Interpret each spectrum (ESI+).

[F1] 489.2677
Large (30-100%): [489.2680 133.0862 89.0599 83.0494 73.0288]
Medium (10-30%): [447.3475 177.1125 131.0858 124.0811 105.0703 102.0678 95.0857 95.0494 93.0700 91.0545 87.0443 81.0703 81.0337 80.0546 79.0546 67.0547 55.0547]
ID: Ion formula probably C22H42NaO10+. This ion alone may not settle the call. Elutes at 254 s.
Assigned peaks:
55.0547 = C4H7+
67.0547 = C5H7+
73.0288 = C3H5O2+
79.0546 = C6H7+
81.0337 = C5H5O+
81.0703 = C6H9+
83.0494 = C5H7O+
87.0443 = C4H7O2+
89.0599 = C4H9O2+
91.0545 = C7H7+
93.0700 = C7H9+
95.0494 = C6H7O+
95.0857 = C7H11+
105.0703 = C8H9+
131.0858 = C10H11+
489.2680 = C22H42NaO10+ (precursor)

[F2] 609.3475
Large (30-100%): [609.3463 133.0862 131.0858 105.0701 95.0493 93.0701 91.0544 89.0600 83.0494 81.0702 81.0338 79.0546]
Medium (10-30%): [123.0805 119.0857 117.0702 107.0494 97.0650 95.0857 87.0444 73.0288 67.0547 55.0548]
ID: Formula candidates: C29H53O13+, score 0.89. Top candidate: [M+H]+ of C29H52O13. Assuming C29H53O13+: fragment formulas: 131.0858 C10H11+, 123.0805 C8H11O+, 119.0857 C9H11+, 117.0702 C9H9+, 107.0494 C7H7O+, 105.0701 C8H9+, 97.0650 C6H9O+, 95.0857 C7H11+, 95.0493 C6H7O+, 93.0701 C7H9+, 91.0544 C7H7+, 89.0600 C4H9O2+, 87.0444 C4H7O2+, 83.0494 C5H7O+, 81.0702 C6H9+, 81.0338 C5H5O+, 79.0546 C6H7+, 73.0288 C3H5O2+, 67.0547 C5H7+, 55.0548 C4H7+. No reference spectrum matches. Elutes at 260 s.

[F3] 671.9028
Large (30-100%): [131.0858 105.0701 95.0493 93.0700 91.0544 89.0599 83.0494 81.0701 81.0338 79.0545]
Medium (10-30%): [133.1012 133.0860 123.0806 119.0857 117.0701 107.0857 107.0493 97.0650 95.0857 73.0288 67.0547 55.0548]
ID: By mass alone: 131.0858 C10H11+, 123.0806 C8H11O+, 119.0857 C9H11+, 117.0701 C9H9+, 107.0857 C8H11+, 107.0493 C7H7O+, 105.0701 C8H9+, 97.0650 C6H9O+, 95.0857 C7H11+, 95.0493 C6H7O+, 93.0700 C7H9+, 91.0544 C7H7+, 89.0599 C4H9O2+, 83.0494 C5H7O+, 81.0701 C6H9+, 81.0338 C5H5O+, 79.0545 C6H7+, 73.0288 C3H5O2+, 67.0547 C5H7+, 55.0548 C4H7+. No confident formula. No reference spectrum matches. Elutes at 260 s.

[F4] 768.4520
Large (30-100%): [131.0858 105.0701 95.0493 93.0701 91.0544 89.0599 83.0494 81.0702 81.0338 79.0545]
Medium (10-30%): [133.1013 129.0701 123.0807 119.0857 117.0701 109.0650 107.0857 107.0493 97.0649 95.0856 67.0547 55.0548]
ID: Ion formula probably C40H66NO13+. Elutes at 267 s.
Assigned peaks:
55.0548 = C4H7+
67.0547 = C5H7+
79.0545 = C6H7+
81.0338 = C5H5O+
81.0702 = C6H9+
83.0494 = C5H7O+
89.0599 = C4H9O2+
91.0544 = C7H7+
93.0701 = C7H9+
95.0493 = C6H7O+
95.0856 = C7H11+
97.0649 = C6H9O+
105.0701 = C8H9+
107.0493 = C7H7O+
107.0857 = C8H11+
109.0650 = C7H9O+
117.0701 = C9H9+
119.0857 = C9H11+
123.0807 = C8H11O+
129.0701 = C10H9+
131.0858 = C10H11+
Structure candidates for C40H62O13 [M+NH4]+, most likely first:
C=C1CC2CCC(O)C=CC(O)C3OC4CCC(CC(=O)CC5C(CC6OC(CCC1O2)CC(C)C6=C)OC(CC(O)CO)C5OC)OC4C(O)C3O 4%
C=C1CC2CCC(=O)CC3OC(CO)C(OC4CCC(CC(=O)CC5C(CC6OC(CCC1O2)CC(C)C6=C)OC(CC(O)CO)C5OC)OC4)C3O 3%
C=C1CC2CCC(=O)CC3OC4C(O)CC(CCC(O)CC(=O)CC5C(CC6OC(CCC1O2)CC(C)C6=C)OC(CC(O)CO)C5OC)OC4C3O 3%
not listed 90%

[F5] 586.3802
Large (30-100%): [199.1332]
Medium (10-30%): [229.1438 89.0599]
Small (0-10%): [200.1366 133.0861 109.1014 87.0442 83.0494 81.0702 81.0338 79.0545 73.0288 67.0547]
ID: Ion C27H56NO12+, likely [M+NH4]+ of C27H52O12; structure open. Elutes at 260 s.
Assigned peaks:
67.0547 = C5H7+
73.0288 = C3H5O2+
79.0545 = C6H7+
81.0338 = C5H5O+
83.0494 = C5H7O+
89.0599 = C4H9O2+
109.1014 = C8H13+
199.1332 = C11H19O3+
229.1438 = C12H21O4+

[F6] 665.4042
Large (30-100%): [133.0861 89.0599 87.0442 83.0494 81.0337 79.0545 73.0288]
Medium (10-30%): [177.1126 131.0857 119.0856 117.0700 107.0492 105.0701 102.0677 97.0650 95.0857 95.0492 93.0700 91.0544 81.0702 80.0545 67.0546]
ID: Ion formula probably C40H57O8+. Elutes at 268 s.
Assigned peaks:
67.0546 = C5H7+
73.0288 = C3H5O2+
79.0545 = C6H7+
81.0337 = C5H5O+
81.0702 = C6H9+
83.0494 = C5H7O+
87.0442 = C4H7O2+
91.0544 = C7H7+
93.0700 = C7H9+
95.0492 = C6H7O+
95.0857 = C7H11+
97.0650 = C6H9O+
105.0701 = C8H9+
107.0492 = C7H7O+
117.0700 = C9H9+
119.0856 = C9H11+
131.0857 = C10H11+

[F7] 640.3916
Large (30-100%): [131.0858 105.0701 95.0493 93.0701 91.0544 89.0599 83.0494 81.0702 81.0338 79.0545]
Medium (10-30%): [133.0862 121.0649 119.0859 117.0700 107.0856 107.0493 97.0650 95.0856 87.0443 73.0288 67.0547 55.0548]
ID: By mass alone: 131.0858 C10H11+, 121.0649 C8H9O+, 119.0859 C9H11+, 117.0700 C9H9+, 107.0856 C8H11+, 107.0493 C7H7O+, 105.0701 C8H9+, 97.0650 C6H9O+, 95.0856 C7H11+, 95.0493 C6H7O+, 93.0701 C7H9+, 91.0544 C7H7+, 89.0599 C4H9O2+, 87.0443 C4H7O2+, 83.0494 C5H7O+, 81.0702 C6H9+, 81.0338 C5H5O+, 79.0545 C6H7+, 73.0288 C3H5O2+, 67.0547 C5H7+, 55.0548 C4H7+. Formula candidates: C30H58NO13+, score 0.48. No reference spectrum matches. Elutes at 257 s.

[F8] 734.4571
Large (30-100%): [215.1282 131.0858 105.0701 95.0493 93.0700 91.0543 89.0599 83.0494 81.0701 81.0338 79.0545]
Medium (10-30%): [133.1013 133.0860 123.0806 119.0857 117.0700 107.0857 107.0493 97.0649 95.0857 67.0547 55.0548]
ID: Ion formula probably C33H68NO16+. This scan alone may not settle the call. Elutes at 251 s.
Assigned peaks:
55.0548 = C4H7+
67.0547 = C5H7+
79.0545 = C6H7+
81.0338 = C5H5O+
81.0701 = C6H9+
83.0494 = C5H7O+
89.0599 = C4H9O2+
91.0543 = C7H7+
93.0700 = C7H9+
95.0493 = C6H7O+
95.0857 = C7H11+
97.0649 = C6H9O+
105.0701 = C8H9+
107.0493 = C7H7O+
107.0857 = C8H11+
117.0700 = C9H9+
119.0857 = C9H11+
123.0806 = C8H11O+
131.0858 = C10H11+
215.1282 = C11H19O4+

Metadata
MS platform: Q Exactive
Study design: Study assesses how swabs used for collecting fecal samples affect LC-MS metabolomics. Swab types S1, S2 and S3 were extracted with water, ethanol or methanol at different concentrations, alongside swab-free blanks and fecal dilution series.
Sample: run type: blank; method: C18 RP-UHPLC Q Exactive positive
Dataset: Mass Spectrometric Assessment of Swabs Used for Sample Collection
